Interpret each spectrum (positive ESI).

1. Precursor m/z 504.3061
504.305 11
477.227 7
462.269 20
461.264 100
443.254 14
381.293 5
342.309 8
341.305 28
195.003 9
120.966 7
Tentatively the lipid LPE 18:0 (C23H48NO7P, [M+Na]+). This scan alone may not settle the call. (p = 0.60). Retention time: 456 s.
Annotated peaks: 341.305 = C21H41O3+ (loss of C2H7NNaO4P); 461.264 = C21H43NaO7P+ (loss of C2H5N); 504.305 = precursor

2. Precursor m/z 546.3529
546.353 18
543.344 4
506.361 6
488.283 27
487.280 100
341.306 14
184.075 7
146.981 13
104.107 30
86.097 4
Tentatively the lipid LPC 18:0 (C26H54NO7P, [M+Na]+). Retention time: 460 s.

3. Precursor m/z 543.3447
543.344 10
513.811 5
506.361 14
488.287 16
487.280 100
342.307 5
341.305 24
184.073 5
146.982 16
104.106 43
Losses from the precursor: C4H8 to 487.280. Low-mass fragments fit 104.106 C5H14NO+. No confident formula. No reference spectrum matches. Retention time: 460 s.

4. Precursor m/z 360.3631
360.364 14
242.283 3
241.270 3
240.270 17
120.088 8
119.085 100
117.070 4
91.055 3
Tentatively (4-ethylphenyl)methyl-dimethyl-tetradecylazanium, CCCCCCCCCCCCCC[N+](C)(C)Cc1ccc(CC)cc1 or a related isomer (C25H46N, [M]+). Likely class: Benzene and substituted derivatives. (p = 0.62). Retention time: 485 s.
Chance of each structure for C25H46N [M]+: (4-ethylphenyl)methyl-dimethyl-tetradecylazanium, CCCCCCCCCCCCCC[N+](C)(C)Cc1ccc(CC)cc1 62%; something else 38%
Annotated peaks: 117.070 = C9H9+; 119.085 = C9H11+; 360.364 = precursor

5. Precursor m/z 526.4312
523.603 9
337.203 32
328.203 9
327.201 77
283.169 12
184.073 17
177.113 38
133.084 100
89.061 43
Ion formula C27H60NO8+; adduct and structure open. This scan alone may not settle the call. Retention time: 489 s.

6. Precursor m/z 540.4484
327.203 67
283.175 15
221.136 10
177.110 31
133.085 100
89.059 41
Tentatively CCCCCCCCCCCCCCOCCOCCOCCOCCOCCOCCOCCO or a related isomer (C28H58O8, [M+NH4]+). Likely class: Organooxygen compounds. (p = 0.59). Retention time: 511 s.
Chance of each structure for C28H58O8 [M+NH4]+: CCCCCCCCCCCCCCOCCOCCOCCOCCOCCOCCOCCO 59%; something else 41%
Annotated peaks: 283.175 = C12H27O7+

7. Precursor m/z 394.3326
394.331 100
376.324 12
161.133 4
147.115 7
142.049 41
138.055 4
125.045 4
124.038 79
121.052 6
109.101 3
Tentative composition C24H44NO3+. (p = 0.53). Retention time: 553 s.
Annotated peaks: 109.101 = C8H13+; 124.038 = C6H6NO2+; 138.055 = C7H8NO2+; 142.049 = C6H8NO3+; 161.133 = C12H17+; 394.331 = precursor

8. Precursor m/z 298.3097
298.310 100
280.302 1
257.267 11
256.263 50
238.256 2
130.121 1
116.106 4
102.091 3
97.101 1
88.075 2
Likely formula C19H39NO ([M+H]+, ion C19H40NO+). (p = 0.87). Retention time: 556 s.
Annotated peaks: 102.091 = C5H12NO+ (loss of C14H28); 116.106 = C6H14NO+ (loss of C13H26); 256.263 = C16H34NO+ (loss of C3H6); 298.310 = precursor

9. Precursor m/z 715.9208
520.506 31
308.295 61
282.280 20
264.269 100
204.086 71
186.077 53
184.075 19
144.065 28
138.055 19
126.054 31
Low-mass fragments fit 144.065 C6H10NO3+, 138.055 C7H8NO2+. No confident formula. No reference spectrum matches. Retention time: 559 s.

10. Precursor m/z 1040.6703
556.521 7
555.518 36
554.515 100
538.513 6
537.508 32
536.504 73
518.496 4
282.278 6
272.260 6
Tentative composition C52H98NO19+. Much of the strong signal is not assigned to this ion. Retention time: 571 s.

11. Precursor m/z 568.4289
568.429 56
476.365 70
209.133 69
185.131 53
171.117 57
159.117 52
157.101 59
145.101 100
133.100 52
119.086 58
Low-mass fragments fit 171.117 C13H15+, 159.117 C12H15+, 157.101 C12H13+, 145.101 C11H13+, 119.086 C9H11+. No confident formula. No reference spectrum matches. Retention time: 580 s.

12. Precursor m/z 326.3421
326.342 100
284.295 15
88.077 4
Tentative composition C21H44NO+. Retention time: 582 s.

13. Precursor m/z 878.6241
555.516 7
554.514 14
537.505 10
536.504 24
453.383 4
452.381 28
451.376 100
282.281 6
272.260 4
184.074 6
Tentatively the lipid Hex2Cer 34:1;O3 (C46H87NO14, [M+H]+). This scan alone may not settle the call. (p = 0.69). Retention time: 586 s.
Annotated peaks: 451.376 = C28H51O4+; 554.514 = C34H68NO4+

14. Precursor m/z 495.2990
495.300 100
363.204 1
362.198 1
Likely formula C29H45O3P ([M+Na]+, ion C29H45NaO3P+). Likely class: Benzene and substituted derivatives. This ion alone may not settle the call. (p = 0.88). Retention time: 588 s.
Annotated peaks: 363.204 = C19H33NaO3P+ (loss of C10H12); 495.300 = precursor

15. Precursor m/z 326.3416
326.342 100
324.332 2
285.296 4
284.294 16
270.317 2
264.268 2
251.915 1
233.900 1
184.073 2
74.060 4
Tentative composition C21H44NO+. (p = 0.88). Retention time: 590 s.
Chance of each structure for C21H43NO [M+H]+: N-propan-2-yloctadecanamide, CCCCCCCCCCCCCCCCCC(=O)NC(C)C 16%; 16-methyl-N-propan-2-ylheptadecanamide, CC(C)CCCCCCCCCCCCCCC(=O)NC(C)C 7%; something else 77%
Annotated peaks: 74.060 = C3H8NO+; 264.268 = C18H34N+ (loss of C3H10O); 284.294 = C18H38NO+ (loss of C3H6); 326.342 = precursor

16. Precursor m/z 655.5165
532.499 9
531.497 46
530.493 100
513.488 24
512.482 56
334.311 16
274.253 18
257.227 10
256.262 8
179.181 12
No confident formula. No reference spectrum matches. Retention time: 592 s.

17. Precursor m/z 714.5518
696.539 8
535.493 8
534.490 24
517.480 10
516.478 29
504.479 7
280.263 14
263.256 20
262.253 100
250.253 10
Tentatively the lipid HexCer 34:2;O3 (C40H75NO9, [M+H]+). (p = 0.53). Retention time: 595 s.
Annotated peaks: 262.253 = C18H32N+; 280.263 = C18H34NO+; 696.539 = C40H74NO8+ (loss of H2O)

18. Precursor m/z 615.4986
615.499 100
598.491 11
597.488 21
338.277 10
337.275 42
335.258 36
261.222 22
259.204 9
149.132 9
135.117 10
Ion formula C39H67O5+; adduct and structure open. Likely class: Glycerolipids. (p = 1.00). Retention time: 597 s.
Annotated peaks: 135.117 = C10H15+; 149.132 = C11H17+; 259.204 = C18H27O+; 335.258 = C21H35O3+; 597.488 = C39H65O4+ (loss of H2O); 598.491 = C39H66O4+•; 615.499 = precursor

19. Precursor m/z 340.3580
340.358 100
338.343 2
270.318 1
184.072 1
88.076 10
Likely formula C22H45NO ([M+H]+, ion C22H46NO+). This scan alone may not settle the call. (p = 0.91). Retention time: 601 s.
Chance of each structure for C22H45NO [M+H]+: N-octadecylbutanamide, CCCCCCCCCCCCCCCCCCNC(=O)CCC 32%; 4-octadecylmorpholine, CCCCCCCCCCCCCCCCCCN1CCOCC1 4%; Docosanamide, CCCCCCCCCCCCCCCCCCCCCC(N)=O 3%; 2-methyl-N-octadecylpropanamide, CCCCCCCCCCCCCCCCCCNC(=O)C(C)C 3%; something else 58%
Annotated peaks: 88.076 = C4H10NO+; 340.358 = precursor

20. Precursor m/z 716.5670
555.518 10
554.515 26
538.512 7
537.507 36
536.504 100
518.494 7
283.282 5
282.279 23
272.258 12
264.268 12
Ion formula C40H78NO9+; adduct and structure open. Retention time: 608 s.

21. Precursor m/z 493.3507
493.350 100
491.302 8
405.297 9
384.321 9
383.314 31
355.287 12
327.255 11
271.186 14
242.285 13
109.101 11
Tentative composition C27H50NaO6+. (p = 0.65). Retention time: 624 s.
Annotated peaks: 109.101 = C8H13+; 271.186 = C13H28NaO4+; 383.314 = C23H43O4+ (loss of C4H7NaO2); 405.297 = C23H42NaO4+ (loss of C4H8O2); 493.350 = precursor

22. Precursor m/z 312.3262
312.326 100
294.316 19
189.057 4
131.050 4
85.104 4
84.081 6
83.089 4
Likely formula C20H41NO ([M+H]+, ion C20H42NO+). (p = 0.84). Retention time: 626 s.
Annotated peaks: 84.081 = C5H10N+; 294.316 = C20H40N+ (loss of H2O); 312.326 = precursor

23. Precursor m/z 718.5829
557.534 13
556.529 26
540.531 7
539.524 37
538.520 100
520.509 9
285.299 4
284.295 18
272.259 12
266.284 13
Ion formula C40H80NO9+; adduct and structure open. Likely class: Sphingolipids. (p = 1.00). Retention time: 631 s.
Annotated peaks: 266.284 = C18H36N+; 272.259 = C16H34NO2+; 284.295 = C18H38NO+; 556.529 = C34H70NO4+ (loss of C6H10O5)

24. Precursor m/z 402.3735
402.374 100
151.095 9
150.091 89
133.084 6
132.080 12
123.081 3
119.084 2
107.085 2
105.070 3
Likely formula C27H47NO ([M+H]+, ion C27H48NO+). (p = 0.78). Retention time: 632 s.
Chance of each structure for C27H47NO [M+H]+: N-octadecyl-3-phenylpropanamide, CCCCCCCCCCCCCCCCCCNC(=O)CCc1ccccc1 18%; CCCCCCCCCCCCCCCCCCNC(=O)c1ccc(CC)cc1 (in silico) 11%; something else 71%
Annotated peaks: 132.080 = C9H10N+; 150.091 = C9H12NO+; 402.374 = precursor

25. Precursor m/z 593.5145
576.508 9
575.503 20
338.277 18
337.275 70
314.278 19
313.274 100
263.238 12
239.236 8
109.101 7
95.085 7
Ion formula C37H69O5+; adduct and structure open. Retention time: 637 s.

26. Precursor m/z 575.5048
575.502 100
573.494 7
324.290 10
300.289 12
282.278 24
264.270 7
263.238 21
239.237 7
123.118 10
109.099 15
Tentative composition C37H67O4+. This scan alone may not settle the call. Retention time: 638 s.

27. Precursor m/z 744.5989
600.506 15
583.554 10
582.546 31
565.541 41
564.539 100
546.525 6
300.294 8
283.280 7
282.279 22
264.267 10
Ion formula C42H82NO9+; adduct and structure open. Retention time: 646 s.

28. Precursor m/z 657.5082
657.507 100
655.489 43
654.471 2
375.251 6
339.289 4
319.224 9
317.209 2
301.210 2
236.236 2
Ion formula C39H70NaO6+; adduct and structure open. Retention time: 648 s.

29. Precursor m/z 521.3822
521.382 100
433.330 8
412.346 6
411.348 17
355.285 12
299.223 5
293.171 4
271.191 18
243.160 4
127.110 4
Ion formula C29H54NaO6+; adduct and structure open. This scan alone may not settle the call. Retention time: 651 s.

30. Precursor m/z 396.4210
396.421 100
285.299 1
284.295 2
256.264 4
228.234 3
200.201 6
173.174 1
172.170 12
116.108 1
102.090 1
Likely formula C26H53NO ([M+H]+, ion C26H54NO+). Likely class: Fatty Acyls. This scan alone may not settle the call. (p = 0.84). Retention time: 651 s.
Chance of each structure for C26H53NO [M+H]+: N-octyloctadecanamide, CCCCCCCCCCCCCCCCCC(=O)NCCCCCCCC 42%; 16-methyl-N-octylheptadecanamide, CCCCCCCCNC(=O)CCCCCCCCCCCCCCC(C)C 17%; N-hexadecyldecanamide, CCCCCCCCCCCCCCCCNC(=O)CCCCCCCCC 14%; something else 27%
Annotated peaks: 172.170 = C10H22NO+; 284.295 = C18H38NO+ (loss of C8H16); 396.421 = precursor

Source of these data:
Source given for the study: food metagenome
MS platform: maXis
Method: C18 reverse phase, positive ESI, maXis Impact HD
Extract: ethanol-water
Material: food
Dataset: GFOP - Food - Plate1-26;28
